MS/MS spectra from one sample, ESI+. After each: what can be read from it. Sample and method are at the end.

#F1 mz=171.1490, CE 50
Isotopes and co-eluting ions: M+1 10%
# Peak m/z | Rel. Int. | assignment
46.0651 | 54 | C2H8N+
68.0220 | 34 | 
72.0445 | 100 | C3H6NO+ (loss of C6H13N)
72.0807 | 47 | C4H10N+ (loss of C5H9NO)
-> Ion C9H19N2O+, likely [M+H]+ of C9H18N2O; structure open. Confidence 0.79. RT = 1189 s

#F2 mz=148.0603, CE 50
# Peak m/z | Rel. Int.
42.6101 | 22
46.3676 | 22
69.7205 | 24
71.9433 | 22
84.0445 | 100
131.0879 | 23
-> Ion C5H10NO4+, likely [M+H]+ of C5H9NO4; structure open. Much of the strong signal is not assigned to this ion. The spectrum may be mixed. RT = 1188 s

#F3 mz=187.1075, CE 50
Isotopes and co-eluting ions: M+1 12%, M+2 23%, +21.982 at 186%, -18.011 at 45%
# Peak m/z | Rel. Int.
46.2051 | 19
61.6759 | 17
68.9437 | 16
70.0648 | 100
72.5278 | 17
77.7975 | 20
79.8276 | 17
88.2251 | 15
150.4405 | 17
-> Ion formula C8H15N2O3+; adduct and structure open. A better scan would help confirm this. Much of the strong signal is not assigned to this ion. RT = 1187 s

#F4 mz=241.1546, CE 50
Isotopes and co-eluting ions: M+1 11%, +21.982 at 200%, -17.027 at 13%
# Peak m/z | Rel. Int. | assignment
55.0541 | 53 | C4H7+
70.0651 | 50 | C4H8N+
72.0809 | 100 | C4H10N+
82.0649 | 85 | C5H8N+
164.8279 | 42 | 
-> Tentative composition C12H21N2O3+. Confidence 0.80. RT = 1189 s

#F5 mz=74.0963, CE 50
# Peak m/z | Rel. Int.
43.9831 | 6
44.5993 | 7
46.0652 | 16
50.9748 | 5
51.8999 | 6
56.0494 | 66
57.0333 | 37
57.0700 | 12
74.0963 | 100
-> Ion C4H12N+, likely [M+H]+ of C4H11N; structure open. The spectrum may be mixed. RT = 1188 s

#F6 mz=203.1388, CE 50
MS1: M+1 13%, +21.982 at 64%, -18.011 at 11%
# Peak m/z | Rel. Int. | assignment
86.0966 | 100 | C5H12N+
120.0176 | 34 | 
143.0772 | 34 | 
-> Ion C9H19N2O3+, likely [M+H]+ of C9H18N2O3; structure open. Confidence 0.72. RT = 1189 s.
Structure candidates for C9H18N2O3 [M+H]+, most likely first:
Leu-ala, CC(C)CC(N)C(=O)NC(C)C(=O)O 0.15
Ala-Leu, CC(C)CC(NC(=O)C(C)N)C(=O)O 0.04
other 0.81

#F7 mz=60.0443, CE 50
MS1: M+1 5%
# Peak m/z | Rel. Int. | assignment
42.0338 | 4 | C2H4N+ (loss of H2O)
43.0178 | 49 | C2H3O+ (loss of NH3)
60.0443 | 100 | C2H6NO+ precursor
-> Ion formula C2H6NO+; adduct and structure open. Confidence 1.00. RT = 1186 s

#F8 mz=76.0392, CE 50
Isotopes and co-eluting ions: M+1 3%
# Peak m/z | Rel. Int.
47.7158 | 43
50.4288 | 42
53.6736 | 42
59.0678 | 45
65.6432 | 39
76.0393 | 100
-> Ion formula C2H6NO2+; adduct and structure open. A better scan would help confirm this. Much of the strong signal is not assigned to this ion. RT = 1188 s

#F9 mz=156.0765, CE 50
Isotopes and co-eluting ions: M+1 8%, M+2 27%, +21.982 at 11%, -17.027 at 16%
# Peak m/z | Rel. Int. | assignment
77.8128 | 10 | 
83.0600 | 11 | C4H7N2+ (*Cc1c[nH]cn1)
110.0713 | 100 | C5H8N3+ histidine immonium
115.7296 | 10 | 
-> histidine, NC(Cc1c[nH]cn1)C(=O)O; C6H9N3O2, [M+H]+. No standard was run. Likely class: Carboxylic acids and derivatives. Confidence 0.95. RT = 1187 s.
Structure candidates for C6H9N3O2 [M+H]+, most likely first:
histidine, NC(Cc1c[nH]cn1)C(=O)O 0.95
other 0.05

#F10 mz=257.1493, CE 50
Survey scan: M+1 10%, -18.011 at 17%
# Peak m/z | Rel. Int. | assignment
70.0651 | 39 | C4H8N+
71.8879 | 9 | 
95.1251 | 8 | 
98.0599 | 72 | C5H8NO+
98.0963 | 100 | C6H12N+
126.0552 | 15 | C6H8NO2+
235.8397 | 8 | 
253.2739 | 9 | 
-> Ion C12H21N2O4+, likely [M+H]+ of C12H20N2O4; structure open. Confidence 0.74. RT = 1189 s.
Structure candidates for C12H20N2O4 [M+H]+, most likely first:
CCC(C)C(NC(=O)CN1CCCC1=O)C(=O)O 0.10
CC(C)CC(NC(=O)C1CCCN1C=O)C(=O)O (in silico) 0.06
CCC(C)C(NC(=O)C1CCCN1C=O)C(=O)O (in silico) 0.05
CC(C)CC(NC(=O)CN1CCCC1=O)C(=O)O 0.03
other 0.76

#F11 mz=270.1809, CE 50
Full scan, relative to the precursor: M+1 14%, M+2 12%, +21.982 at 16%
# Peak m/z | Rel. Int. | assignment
84.0807 | 51 | C5H10N+
86.0969 | 53 | C5H12N+
94.9415 | 48 | 
112.0758 | 86 | C6H10NO+
141.1028 | 60 | C7H13N2O+
211.1440 | 64 | C11H19N2O2+ (loss of C2H5NO)
225.1570 | 100 | 
229.2456 | 47 | 
242.2716 | 50 | 
-> Ion formula C13H24N3O3+; adduct and structure open. Likely class: Carboxylic acids and derivatives. Confidence 0.94. RT = 1189 s

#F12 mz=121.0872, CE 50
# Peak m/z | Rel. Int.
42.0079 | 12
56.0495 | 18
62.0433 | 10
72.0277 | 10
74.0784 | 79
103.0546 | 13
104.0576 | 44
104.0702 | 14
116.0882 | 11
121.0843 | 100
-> By mass alone: 56.0495 C3H6N+. No formula scored well. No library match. The spectrum may be mixed. RT = 1185 s

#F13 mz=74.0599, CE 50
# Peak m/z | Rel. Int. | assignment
46.0652 | 11 | C2H8N+ (loss of CO)
49.8509 | 6 | 
56.0494 | 77 | C3H6N+ (loss of H2O)
57.0334 | 35 | C3H5O+ (loss of NH3)
57.0699 | 13 | 
74.0599 | 100 | C3H8NO+ precursor
-> Ion C3H8NO+, likely [M+H]+ of C3H7NO; structure open. Confidence 0.89. RT = 1188 s.
Structure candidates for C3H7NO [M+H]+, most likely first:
Aminoacetone, CC(=O)CN 0.39
Propanamide, CCC(N)=O 0.09
2-aminoprop-2-en-1-ol, C=C(N)CO 0.03
other 0.49

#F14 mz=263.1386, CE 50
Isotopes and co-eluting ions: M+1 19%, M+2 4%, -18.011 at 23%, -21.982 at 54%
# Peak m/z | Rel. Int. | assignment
52.9356 | 3 | 
55.5236 | 4 | 
70.0650 | 100 | C4H8N+
74.8600 | 4 | 
94.7939 | 5 | 
153.9656 | 4 | 
228.4280 | 12 | 
245.6982 | 4 | 
-> Tentative composition C14H19N2O3+. Confidence 0.57. RT = 1186 s

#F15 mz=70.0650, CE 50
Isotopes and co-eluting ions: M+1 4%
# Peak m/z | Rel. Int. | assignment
43.0542 | 1 | C3H7+ (loss of HCN)
68.0494 | 1 | 
70.0650 | 100 | C4H8N+ precursor
-> Ion formula C4H8N+; adduct and structure open. Confidence 0.99. RT = 1187 s

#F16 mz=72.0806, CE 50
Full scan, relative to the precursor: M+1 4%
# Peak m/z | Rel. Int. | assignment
55.0542 | 92 | C4H7+ (loss of NH3)
57.0573 | 15 | 
72.0807 | 100 | C4H10N+ precursor
-> Ion formula C4H10N+; adduct and structure open. Possibly formed in the source. Confidence 1.00. RT = 1187 s

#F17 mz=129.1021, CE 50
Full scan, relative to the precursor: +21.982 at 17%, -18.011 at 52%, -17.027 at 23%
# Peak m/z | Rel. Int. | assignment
84.0444 | 35 | C4H6NO+ (loss of C2H7N)
84.0807 | 100 | C5H10N+ (loss of CH3NO)
88.6892 | 11 | 
129.1026 | 15 | C6H13N2O+ precursor
-> Ion C6H13N2O+, likely [M+H]+ of C6H12N2O; structure open. Confidence 0.70. RT = 1186 s

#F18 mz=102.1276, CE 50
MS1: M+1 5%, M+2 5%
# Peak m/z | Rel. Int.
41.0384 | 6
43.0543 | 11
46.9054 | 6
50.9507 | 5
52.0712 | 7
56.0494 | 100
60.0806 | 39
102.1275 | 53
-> Ion formula C6H16N+; adduct and structure open. RT = 1188 s

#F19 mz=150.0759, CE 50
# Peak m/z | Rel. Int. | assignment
50.9063 | 3 | 
56.0494 | 100 | C3H6N+ (loss of C2H6O4)
61.0105 | 61 | 
74.0599 | 7 | C3H8NO+ (loss of C2H4O3)
87.0264 | 8 | 
102.0552 | 12 | C4H8NO2+ (loss of CH4O2)
104.0527 | 31 | 
120.0840 | 4 | 
133.0319 | 19 | 
-> Ion C5H12NO4+, likely [M+H]+ of C5H11NO4; structure open. Likely class: Carboxylic acids and derivatives. Confidence 0.89. The spectrum may be mixed. RT = 1189 s

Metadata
Source: Escherichia coli
Mass spectrometer: Thermo Orbitrap Exploris 240
Time: 2 h
Strain: clinical isolate
Material: culture supernatant
Treatment: untreated growth control
This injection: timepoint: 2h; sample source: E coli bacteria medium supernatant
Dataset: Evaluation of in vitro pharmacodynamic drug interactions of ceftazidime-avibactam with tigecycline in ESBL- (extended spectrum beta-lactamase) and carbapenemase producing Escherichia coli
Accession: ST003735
